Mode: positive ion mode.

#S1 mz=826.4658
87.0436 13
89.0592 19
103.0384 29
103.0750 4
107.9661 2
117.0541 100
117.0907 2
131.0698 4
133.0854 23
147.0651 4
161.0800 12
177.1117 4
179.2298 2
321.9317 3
Fragment formulas: 161.0800 C7H13O4+, 133.0854 C6H13O3+, 117.0541 C5H9O3+, 103.0384 C4H7O3+, 89.0592 C4H9O2+, 87.0436 C4H7O2+. [M+NH4]+ of C35H68O20; best candidate, uncertain: COC(=O)COCCOCCOCCOCCOCCOCCOCCOCCOCCOCCOCCOCCOCCOCCOCCOCC(=O)O. Confidence 0.51. RT = 5.3 min.
Ranked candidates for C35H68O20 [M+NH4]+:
- 51% COC(=O)COCCOCCOCCOCCOCCOCCOCCOCCOCCOCCOCCOCCOCCOCCOCCOCC(=O)O
- 49% other

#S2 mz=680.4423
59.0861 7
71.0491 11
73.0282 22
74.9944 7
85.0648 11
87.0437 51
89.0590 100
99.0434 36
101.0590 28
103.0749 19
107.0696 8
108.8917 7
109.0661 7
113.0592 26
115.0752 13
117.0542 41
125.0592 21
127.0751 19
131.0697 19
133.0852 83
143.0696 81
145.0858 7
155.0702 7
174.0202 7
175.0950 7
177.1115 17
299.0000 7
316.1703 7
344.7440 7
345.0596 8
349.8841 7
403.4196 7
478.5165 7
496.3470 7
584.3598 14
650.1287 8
Ranked ion formulas (unconfirmed): C34H68NO8P2+ (97% of fragment height). By mass alone: 143.0696 C7H11O3+, 133.0852 C6H13O3+, 117.0542 C5H9O3+, 113.0592 C6H9O2+, 101.0590 C5H9O2+, 99.0434 C5H7O2+, 89.0590 C4H9O2+, 87.0437 C4H7O2+. Commonly read as 133.0852 (polyethylene glycol unit), 89.0590 (polyethylene glycol unit), though other structures fit. RT = 5.6 min

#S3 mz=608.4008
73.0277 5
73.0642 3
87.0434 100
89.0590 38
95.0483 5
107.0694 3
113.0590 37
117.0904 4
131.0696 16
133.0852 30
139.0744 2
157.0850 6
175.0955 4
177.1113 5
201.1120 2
Ranked ion formulas (unconfirmed): C30H58NO11+ (97% of fragment height). By mass alone: 157.0850 C8H13O3+, 133.0852 C6H13O3+, 131.0696 C6H11O3+, 113.0590 C6H9O2+, 95.0483 C6H7O+, 89.0590 C4H9O2+, 87.0434 C4H7O2+. Commonly read as 133.0852 (polyethylene glycol unit), 89.0590 (polyethylene glycol unit), though other structures fit. RT = 4.7 min

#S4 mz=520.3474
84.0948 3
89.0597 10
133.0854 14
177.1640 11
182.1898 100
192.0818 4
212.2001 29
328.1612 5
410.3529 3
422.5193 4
By mass alone: 133.0854 C6H13O3+, 89.0597 C4H9O2+. RT = 4.2 min

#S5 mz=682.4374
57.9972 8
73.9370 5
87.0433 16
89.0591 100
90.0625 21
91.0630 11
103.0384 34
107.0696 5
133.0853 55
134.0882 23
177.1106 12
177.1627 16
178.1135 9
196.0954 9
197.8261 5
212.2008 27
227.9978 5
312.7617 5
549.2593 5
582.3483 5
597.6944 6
Ion formula probably C33H64NO13+. This scan alone may not settle the call. Confidence 0.73. RT = 4.4 min

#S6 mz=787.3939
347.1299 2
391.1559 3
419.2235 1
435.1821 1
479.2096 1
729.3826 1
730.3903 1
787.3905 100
[M+Na]+ of C33H64O19; best candidate, uncertain: COC(=O)COCCOCCOCCOCCOCCOCCOCCOCCOCCOCCOCCOCCOCCOCCOCC(=O)O. Likely class: Carboxylic acids and derivatives. This ion alone may not settle the call. Confidence 0.60. RT = 5.2 min

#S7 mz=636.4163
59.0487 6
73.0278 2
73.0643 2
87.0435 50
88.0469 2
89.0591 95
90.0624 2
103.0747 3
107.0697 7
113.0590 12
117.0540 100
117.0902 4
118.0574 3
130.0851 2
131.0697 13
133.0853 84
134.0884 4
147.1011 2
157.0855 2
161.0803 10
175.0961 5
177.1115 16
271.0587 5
Ion formula probably C28H62NO14+. This spectrum alone may not be enough to confirm it. Confidence 0.70. RT = 4.8 min.
Ranked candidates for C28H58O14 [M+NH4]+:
- 30% COCCOCCOCCOCCOCCOCCOCCOCCOCCOCCOCCOCCOCCOC
- 70% other

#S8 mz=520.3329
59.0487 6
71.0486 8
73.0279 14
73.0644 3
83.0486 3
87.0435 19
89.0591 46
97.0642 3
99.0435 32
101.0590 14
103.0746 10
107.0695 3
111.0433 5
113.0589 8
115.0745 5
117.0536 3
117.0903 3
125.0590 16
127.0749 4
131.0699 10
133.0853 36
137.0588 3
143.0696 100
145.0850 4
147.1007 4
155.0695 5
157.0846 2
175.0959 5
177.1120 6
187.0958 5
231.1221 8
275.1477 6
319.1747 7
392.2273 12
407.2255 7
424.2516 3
Fragment formulas: 143.0696 C7H11O3+, 133.0853 C6H13O3+, 99.0435 C5H7O2+, 89.0591 C4H9O2+. Ion C22H50NO12+, likely [M+NH4]+ of C22H46O12; structure open. Confidence 0.81. RT = 5.2 min.
Ranked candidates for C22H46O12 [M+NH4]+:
- 10% undecaethylene glycol, OCCOCCOCCOCCOCCOCCOCCOCCOCCOCCOCCO
- 90% other

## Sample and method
Source given for the study: environmental samples
Mass spectrometer: LTQ Orbitrap Elite
Material: seawater or river water
Method: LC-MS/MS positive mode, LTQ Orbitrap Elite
Site: Tijuana River
Latitude and longitude as deposited: 32.55 N, 117.08 W
Extract: PPL solid-phase extraction
Setting: river water (Tijuana River)
Title: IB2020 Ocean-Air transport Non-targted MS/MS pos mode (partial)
